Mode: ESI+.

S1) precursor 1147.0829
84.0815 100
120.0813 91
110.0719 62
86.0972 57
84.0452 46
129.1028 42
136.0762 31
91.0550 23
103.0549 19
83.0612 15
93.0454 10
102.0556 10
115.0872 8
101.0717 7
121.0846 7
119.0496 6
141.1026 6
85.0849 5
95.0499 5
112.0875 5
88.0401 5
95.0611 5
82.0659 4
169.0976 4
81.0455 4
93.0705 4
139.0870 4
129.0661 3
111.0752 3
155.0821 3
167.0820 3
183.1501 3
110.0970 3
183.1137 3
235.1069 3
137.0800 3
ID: Fragments with one fitting formula: 136.0762 C8H10NO+, 129.1028 C6H13N2O+, 120.0813 C8H10N+, 115.0872 C5H11N2O+, 110.0719 C5H8N3+, 103.0549 C8H7+, 102.0556 C4H8NO2+, 101.0717 C4H9N2O+, 93.0454 C5H5N2+, 91.0550 C7H7+, 86.0972 C5H12N+, 84.0815 C5H10N+, 84.0452 C4H6NO+, 83.0612 C4H7N2+. Possible markers: 136.0762 (tyrosine immonium), 120.0813 (phenylalanine immonium), 110.0719 (histidine immonium). No formula scored well. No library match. Elutes at 2.4 min.

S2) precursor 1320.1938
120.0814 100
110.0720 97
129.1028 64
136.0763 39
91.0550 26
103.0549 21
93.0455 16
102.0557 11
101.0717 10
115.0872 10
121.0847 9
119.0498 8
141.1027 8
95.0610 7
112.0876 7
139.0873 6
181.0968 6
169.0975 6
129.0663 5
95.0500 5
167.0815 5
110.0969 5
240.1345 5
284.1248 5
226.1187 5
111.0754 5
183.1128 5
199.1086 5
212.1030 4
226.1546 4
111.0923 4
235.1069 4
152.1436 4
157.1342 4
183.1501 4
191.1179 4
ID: Fragments with one fitting formula: 139.0873 C7H11N2O+, 136.0763 C8H10NO+, 129.1028 C6H13N2O+, 129.0663 C5H9N2O2+, 120.0814 C8H10N+, 115.0872 C5H11N2O+, 112.0876 C5H10N3+, 110.0720 C5H8N3+, 103.0549 C8H7+, 102.0557 C4H8NO2+, 101.0717 C4H9N2O+, 95.0610 C5H7N2+, 95.0500 C6H7O+, 93.0455 C5H5N2+, 91.0550 C7H7+. Possible markers: 136.0763 (tyrosine immonium), 120.0814 (phenylalanine immonium), 110.0720 (histidine immonium). No formula scored well. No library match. Elutes at 2.4 min.

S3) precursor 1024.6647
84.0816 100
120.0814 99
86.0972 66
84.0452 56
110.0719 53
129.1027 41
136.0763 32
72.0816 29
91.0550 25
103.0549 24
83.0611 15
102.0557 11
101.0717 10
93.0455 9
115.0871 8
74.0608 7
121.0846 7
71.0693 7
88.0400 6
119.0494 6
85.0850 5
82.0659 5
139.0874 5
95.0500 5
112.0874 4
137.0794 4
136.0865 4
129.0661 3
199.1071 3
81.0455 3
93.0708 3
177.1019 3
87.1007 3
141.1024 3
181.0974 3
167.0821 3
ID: Fragments with one fitting formula: 136.0763 C8H10NO+, 120.0814 C8H10N+, 115.0871 C5H11N2O+, 110.0719 C5H8N3+, 103.0549 C8H7+, 102.0557 C4H8NO2+, 101.0717 C4H9N2O+, 93.0455 C5H5N2+, 91.0550 C7H7+, 88.0400 C3H6NO2+, 86.0972 C5H12N+, 84.0816 C5H10N+, 84.0452 C4H6NO+, 83.0611 C4H7N2+, 82.0659 C5H8N+, 74.0608 C3H8NO+, 72.0816 C4H10N+. Possible markers: 136.0763 (tyrosine immonium), 120.0814 (phenylalanine immonium), 110.0719 (histidine immonium). No formula scored well. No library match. Elutes at 2.5 min.

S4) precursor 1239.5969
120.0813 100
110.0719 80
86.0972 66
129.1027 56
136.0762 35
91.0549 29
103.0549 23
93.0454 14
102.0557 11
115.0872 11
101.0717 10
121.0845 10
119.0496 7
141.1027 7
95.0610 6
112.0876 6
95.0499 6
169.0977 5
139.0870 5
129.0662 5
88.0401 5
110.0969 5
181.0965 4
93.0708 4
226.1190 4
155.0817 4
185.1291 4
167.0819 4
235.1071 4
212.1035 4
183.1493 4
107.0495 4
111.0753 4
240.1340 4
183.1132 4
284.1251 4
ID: Fragments with one fitting formula: 120.0813 C8H10N+, 115.0872 C5H11N2O+, 112.0876 C5H10N3+, 110.0719 C5H8N3+, 103.0549 C8H7+, 102.0557 C4H8NO2+, 101.0717 C4H9N2O+, 95.0610 C5H7N2+, 95.0499 C6H7O+, 93.0454 C5H5N2+, 91.0549 C7H7+, 86.0972 C5H12N+. Possible markers: 120.0813 (phenylalanine immonium), 110.0719 (histidine immonium), 91.0549 (benzyl or tropylium). No formula scored well. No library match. Elutes at 2.5 min.

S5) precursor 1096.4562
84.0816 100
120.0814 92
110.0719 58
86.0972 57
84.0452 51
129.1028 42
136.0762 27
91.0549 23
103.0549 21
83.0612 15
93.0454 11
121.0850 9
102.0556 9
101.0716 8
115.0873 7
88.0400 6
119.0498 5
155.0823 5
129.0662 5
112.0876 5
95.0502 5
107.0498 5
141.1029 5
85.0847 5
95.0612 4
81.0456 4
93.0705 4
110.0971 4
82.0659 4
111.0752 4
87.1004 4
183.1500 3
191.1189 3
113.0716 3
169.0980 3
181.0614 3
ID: Fragments with one fitting formula: 136.0762 C8H10NO+, 129.1028 C6H13N2O+, 120.0814 C8H10N+, 115.0873 C5H11N2O+, 110.0719 C5H8N3+, 103.0549 C8H7+, 102.0556 C4H8NO2+, 101.0716 C4H9N2O+, 93.0454 C5H5N2+, 91.0549 C7H7+, 88.0400 C3H6NO2+, 86.0972 C5H12N+, 84.0816 C5H10N+, 84.0452 C4H6NO+, 83.0612 C4H7N2+. Possible markers: 136.0762 (tyrosine immonium), 120.0814 (phenylalanine immonium), 110.0719 (histidine immonium). No formula scored well. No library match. Elutes at 2.5 min.

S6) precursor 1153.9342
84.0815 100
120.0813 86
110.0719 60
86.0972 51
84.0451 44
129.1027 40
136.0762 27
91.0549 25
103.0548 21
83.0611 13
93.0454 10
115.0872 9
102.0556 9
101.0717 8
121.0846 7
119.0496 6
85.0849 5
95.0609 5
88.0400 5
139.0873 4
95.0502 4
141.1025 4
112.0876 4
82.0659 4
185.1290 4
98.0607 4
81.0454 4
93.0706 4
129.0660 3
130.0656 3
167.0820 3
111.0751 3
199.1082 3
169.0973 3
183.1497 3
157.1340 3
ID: Fragments with one fitting formula: 129.1027 C6H13N2O+, 120.0813 C8H10N+, 115.0872 C5H11N2O+, 110.0719 C5H8N3+, 103.0548 C8H7+, 102.0556 C4H8NO2+, 101.0717 C4H9N2O+, 93.0454 C5H5N2+, 91.0549 C7H7+, 86.0972 C5H12N+, 84.0815 C5H10N+, 84.0451 C4H6NO+, 83.0611 C4H7N2+. Possible markers: 120.0813 (phenylalanine immonium), 110.0719 (histidine immonium), 91.0549 (benzyl or tropylium). No formula scored well. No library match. Elutes at 2.4 min.

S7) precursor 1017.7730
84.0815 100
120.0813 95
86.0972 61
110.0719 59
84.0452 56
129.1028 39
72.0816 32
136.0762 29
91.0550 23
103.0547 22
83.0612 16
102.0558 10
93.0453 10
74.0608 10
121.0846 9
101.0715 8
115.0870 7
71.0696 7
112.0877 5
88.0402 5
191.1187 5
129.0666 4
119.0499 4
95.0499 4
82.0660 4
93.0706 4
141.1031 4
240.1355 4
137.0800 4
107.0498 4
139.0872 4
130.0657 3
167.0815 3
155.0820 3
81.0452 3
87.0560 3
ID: Fragments with one fitting formula: 129.1028 C6H13N2O+, 120.0813 C8H10N+, 115.0870 C5H11N2O+, 112.0877 C5H10N3+, 110.0719 C5H8N3+, 103.0547 C8H7+, 102.0558 C4H8NO2+, 101.0715 C4H9N2O+, 93.0453 C5H5N2+, 91.0550 C7H7+, 86.0972 C5H12N+, 84.0815 C5H10N+, 84.0452 C4H6NO+, 83.0612 C4H7N2+, 74.0608 C3H8NO+, 72.0816 C4H10N+. Possible markers: 120.0813 (phenylalanine immonium), 110.0719 (histidine immonium), 91.0550 (benzyl or tropylium). No formula scored well. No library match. Elutes at 2.5 min.

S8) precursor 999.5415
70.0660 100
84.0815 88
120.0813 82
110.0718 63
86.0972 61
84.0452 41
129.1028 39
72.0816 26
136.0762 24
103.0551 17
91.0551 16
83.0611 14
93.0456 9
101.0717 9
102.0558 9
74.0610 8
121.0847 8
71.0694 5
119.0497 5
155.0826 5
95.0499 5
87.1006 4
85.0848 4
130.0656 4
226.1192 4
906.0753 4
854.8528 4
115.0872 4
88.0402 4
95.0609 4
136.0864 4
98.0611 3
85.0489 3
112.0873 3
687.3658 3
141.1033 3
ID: Fragments with one fitting formula: 129.1028 C6H13N2O+, 120.0813 C8H10N+, 110.0718 C5H8N3+, 103.0551 C8H7+, 102.0558 C4H8NO2+, 101.0717 C4H9N2O+, 93.0456 C5H5N2+, 91.0551 C7H7+, 86.0972 C5H12N+, 84.0815 C5H10N+, 84.0452 C4H6NO+, 83.0611 C4H7N2+, 74.0610 C3H8NO+, 72.0816 C4H10N+, 70.0660 C4H8N+. Possible markers: 120.0813 (phenylalanine immonium), 110.0718 (histidine immonium), 91.0551 (benzyl or tropylium). No formula scored well. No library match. Elutes at 2.4 min.

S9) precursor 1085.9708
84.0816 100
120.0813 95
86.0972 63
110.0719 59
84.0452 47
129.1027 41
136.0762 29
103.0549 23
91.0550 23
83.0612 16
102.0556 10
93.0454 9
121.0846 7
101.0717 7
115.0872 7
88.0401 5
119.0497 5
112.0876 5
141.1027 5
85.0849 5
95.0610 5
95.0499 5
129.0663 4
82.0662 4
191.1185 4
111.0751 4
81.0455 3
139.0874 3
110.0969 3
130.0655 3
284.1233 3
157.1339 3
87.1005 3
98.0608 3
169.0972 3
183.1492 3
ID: Fragments with one fitting formula: 120.0813 C8H10N+, 115.0872 C5H11N2O+, 112.0876 C5H10N3+, 110.0719 C5H8N3+, 103.0549 C8H7+, 102.0556 C4H8NO2+, 101.0717 C4H9N2O+, 93.0454 C5H5N2+, 91.0550 C7H7+, 88.0401 C3H6NO2+, 86.0972 C5H12N+, 84.0816 C5H10N+, 84.0452 C4H6NO+, 83.0612 C4H7N2+. Possible markers: 120.0813 (phenylalanine immonium), 110.0719 (histidine immonium), 91.0550 (benzyl or tropylium). No formula scored well. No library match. Elutes at 2.4 min.

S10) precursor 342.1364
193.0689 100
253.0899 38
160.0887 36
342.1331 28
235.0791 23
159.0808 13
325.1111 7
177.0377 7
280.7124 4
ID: Ranked ion formulas (unconfirmed): C16H24NO5S+ (95% of fragment height). Under C16H24NO5S+: peaks explained: 325.1111 C16H21O5S+, 253.0899 C13H17O3S+, 235.0791 C13H15O2S+, 193.0689 C11H13OS+, 177.0377 C10H9OS+, 159.0808 C11H11O+. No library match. Elutes at 2.5 min.

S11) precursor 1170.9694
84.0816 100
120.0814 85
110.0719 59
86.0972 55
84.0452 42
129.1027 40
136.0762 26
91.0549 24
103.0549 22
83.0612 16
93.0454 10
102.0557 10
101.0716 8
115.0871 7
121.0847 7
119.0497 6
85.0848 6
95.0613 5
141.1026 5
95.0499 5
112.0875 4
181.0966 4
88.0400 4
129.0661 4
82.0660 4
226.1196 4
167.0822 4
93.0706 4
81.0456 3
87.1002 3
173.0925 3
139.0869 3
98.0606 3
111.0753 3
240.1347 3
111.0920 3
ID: Fragments with one fitting formula: 120.0814 C8H10N+, 115.0871 C5H11N2O+, 110.0719 C5H8N3+, 103.0549 C8H7+, 102.0557 C4H8NO2+, 101.0716 C4H9N2O+, 95.0613 C5H7N2+, 93.0454 C5H5N2+, 91.0549 C7H7+, 86.0972 C5H12N+, 84.0816 C5H10N+, 84.0452 C4H6NO+, 83.0612 C4H7N2+. Possible markers: 120.0814 (phenylalanine immonium), 110.0719 (histidine immonium), 91.0549 (benzyl or tropylium). No formula scored well. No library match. Elutes at 2.4 min.

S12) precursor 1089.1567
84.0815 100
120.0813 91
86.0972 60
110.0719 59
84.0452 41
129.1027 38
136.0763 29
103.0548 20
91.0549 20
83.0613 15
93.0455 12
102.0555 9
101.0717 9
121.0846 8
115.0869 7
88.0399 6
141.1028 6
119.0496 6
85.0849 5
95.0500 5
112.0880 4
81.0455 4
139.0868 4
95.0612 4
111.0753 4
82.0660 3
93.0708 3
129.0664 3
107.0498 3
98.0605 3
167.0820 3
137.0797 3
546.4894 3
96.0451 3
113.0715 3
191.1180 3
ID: Fragments with one fitting formula: 136.0763 C8H10NO+, 120.0813 C8H10N+, 115.0869 C5H11N2O+, 110.0719 C5H8N3+, 103.0548 C8H7+, 102.0555 C4H8NO2+, 101.0717 C4H9N2O+, 93.0455 C5H5N2+, 91.0549 C7H7+, 88.0399 C3H6NO2+, 86.0972 C5H12N+, 84.0815 C5H10N+, 84.0452 C4H6NO+, 83.0613 C4H7N2+. Possible markers: 136.0763 (tyrosine immonium), 120.0813 (phenylalanine immonium), 110.0719 (histidine immonium). No formula scored well. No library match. Elutes at 2.4 min.

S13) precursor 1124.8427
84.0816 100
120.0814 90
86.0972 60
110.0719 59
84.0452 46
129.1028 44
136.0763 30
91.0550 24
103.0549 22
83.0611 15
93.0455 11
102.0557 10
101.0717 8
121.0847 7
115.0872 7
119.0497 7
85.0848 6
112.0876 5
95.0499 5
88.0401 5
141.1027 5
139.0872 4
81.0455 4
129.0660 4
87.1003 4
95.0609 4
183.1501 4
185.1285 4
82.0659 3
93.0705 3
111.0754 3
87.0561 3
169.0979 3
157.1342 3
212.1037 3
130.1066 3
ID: Fragments with one fitting formula: 136.0763 C8H10NO+, 129.1028 C6H13N2O+, 120.0814 C8H10N+, 115.0872 C5H11N2O+, 112.0876 C5H10N3+, 110.0719 C5H8N3+, 103.0549 C8H7+, 102.0557 C4H8NO2+, 101.0717 C4H9N2O+, 95.0499 C6H7O+, 93.0455 C5H5N2+, 91.0550 C7H7+, 86.0972 C5H12N+, 84.0816 C5H10N+, 84.0452 C4H6NO+, 83.0611 C4H7N2+. Possible markers: 136.0763 (tyrosine immonium), 120.0814 (phenylalanine immonium), 110.0719 (histidine immonium). No formula scored well. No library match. Elutes at 2.4 min.

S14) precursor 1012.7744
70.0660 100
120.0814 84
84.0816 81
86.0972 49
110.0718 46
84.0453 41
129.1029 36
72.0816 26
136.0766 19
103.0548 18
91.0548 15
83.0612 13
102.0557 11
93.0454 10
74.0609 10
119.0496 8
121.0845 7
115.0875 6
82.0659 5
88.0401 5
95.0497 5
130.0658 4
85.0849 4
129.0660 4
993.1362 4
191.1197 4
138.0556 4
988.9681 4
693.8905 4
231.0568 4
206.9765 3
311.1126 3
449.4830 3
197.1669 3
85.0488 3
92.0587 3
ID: Fragments with one fitting formula: 136.0766 C8H10NO+, 129.1029 C6H13N2O+, 120.0814 C8H10N+, 115.0875 C5H11N2O+, 110.0718 C5H8N3+, 103.0548 C8H7+, 102.0557 C4H8NO2+, 93.0454 C5H5N2+, 91.0548 C7H7+, 86.0972 C5H12N+, 84.0816 C5H10N+, 84.0453 C4H6NO+, 83.0612 C4H7N2+, 82.0659 C5H8N+, 74.0609 C3H8NO+, 72.0816 C4H10N+, 70.0660 C4H8N+. Possible markers: 136.0766 (tyrosine immonium), 120.0814 (phenylalanine immonium), 110.0718 (histidine immonium). No formula scored well. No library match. Elutes at 2.5 min.

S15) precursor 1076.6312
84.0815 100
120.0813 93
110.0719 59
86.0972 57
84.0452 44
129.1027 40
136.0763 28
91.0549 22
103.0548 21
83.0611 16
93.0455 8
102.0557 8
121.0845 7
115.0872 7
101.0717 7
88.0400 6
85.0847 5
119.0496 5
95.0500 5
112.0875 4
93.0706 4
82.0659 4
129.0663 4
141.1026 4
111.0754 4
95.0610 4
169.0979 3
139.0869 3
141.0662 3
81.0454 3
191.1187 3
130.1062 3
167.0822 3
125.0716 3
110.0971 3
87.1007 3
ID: Fragments with one fitting formula: 136.0763 C8H10NO+, 129.1027 C6H13N2O+, 120.0813 C8H10N+, 115.0872 C5H11N2O+, 110.0719 C5H8N3+, 103.0548 C8H7+, 102.0557 C4H8NO2+, 101.0717 C4H9N2O+, 93.0455 C5H5N2+, 91.0549 C7H7+, 88.0400 C3H6NO2+, 86.0972 C5H12N+, 84.0815 C5H10N+, 84.0452 C4H6NO+, 83.0611 C4H7N2+. Possible markers: 136.0763 (tyrosine immonium), 120.0813 (phenylalanine immonium), 110.0719 (histidine immonium). No formula scored well. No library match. Elutes at 2.5 min.

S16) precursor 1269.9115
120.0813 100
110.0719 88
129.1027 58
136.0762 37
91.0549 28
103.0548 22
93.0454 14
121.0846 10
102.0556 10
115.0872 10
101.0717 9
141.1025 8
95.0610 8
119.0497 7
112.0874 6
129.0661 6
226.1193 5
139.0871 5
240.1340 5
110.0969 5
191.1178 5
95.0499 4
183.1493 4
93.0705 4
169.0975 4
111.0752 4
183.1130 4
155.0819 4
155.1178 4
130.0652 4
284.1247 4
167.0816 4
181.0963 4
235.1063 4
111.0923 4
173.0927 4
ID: Fragments with one fitting formula: 129.0661 C5H9N2O2+, 120.0813 C8H10N+, 115.0872 C5H11N2O+, 112.0874 C5H10N3+, 110.0719 C5H8N3+, 103.0548 C8H7+, 102.0556 C4H8NO2+, 101.0717 C4H9N2O+, 95.0610 C5H7N2+, 93.0454 C5H5N2+, 91.0549 C7H7+. Possible markers: 120.0813 (phenylalanine immonium), 110.0719 (histidine immonium), 91.0549 (benzyl or tropylium). No formula scored well. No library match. Elutes at 2.4 min.

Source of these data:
Species: Mus musculus
Acquired on: Q Exactive Plus
Extract: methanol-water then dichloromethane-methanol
Treatment: influenza A virus infection
Health: influenza
Material: plasma
Latitude and longitude as deposited: 35.19 N, 97.44 W
Method: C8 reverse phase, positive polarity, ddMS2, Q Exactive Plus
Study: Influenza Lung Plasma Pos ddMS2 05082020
